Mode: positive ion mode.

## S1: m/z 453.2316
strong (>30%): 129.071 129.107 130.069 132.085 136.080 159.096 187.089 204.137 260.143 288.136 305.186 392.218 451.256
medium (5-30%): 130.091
Fragments with one fitting formula: 129.071 C10H9+. No formula scored well. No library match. Retention time: 180 s.

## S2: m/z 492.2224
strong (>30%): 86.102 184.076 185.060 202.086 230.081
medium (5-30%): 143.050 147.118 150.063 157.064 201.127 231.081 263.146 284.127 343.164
Fragments with one fitting formula: 147.118 C11H15+. No formula scored well. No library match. Retention time: 183 s.

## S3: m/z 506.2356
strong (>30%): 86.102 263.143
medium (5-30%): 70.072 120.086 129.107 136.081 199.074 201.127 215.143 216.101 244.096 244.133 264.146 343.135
No formula scored well. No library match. Retention time: 196 s.

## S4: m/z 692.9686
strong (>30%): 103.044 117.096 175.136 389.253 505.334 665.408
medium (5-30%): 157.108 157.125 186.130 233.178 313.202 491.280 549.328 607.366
Fragments with one fitting formula: 157.125 C9H17O2+. No formula scored well. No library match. Retention time: 507 s.

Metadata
Sample origin: Mus musculus
Instrument: impact
Preparation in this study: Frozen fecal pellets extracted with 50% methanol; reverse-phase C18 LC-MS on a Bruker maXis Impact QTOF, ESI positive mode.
Sample metadata: latitude and longitude as deposited: 32.84 N, 117.26 W; infection phase: post; extract: 50% methanol; method: LC-MS C18 positive ESI, maXis Impact; health: Chagas disease (infected); material: feces; treatment: Trypanosoma cruzi infection (CL+Luc); time: day 7 post-infection
Accession: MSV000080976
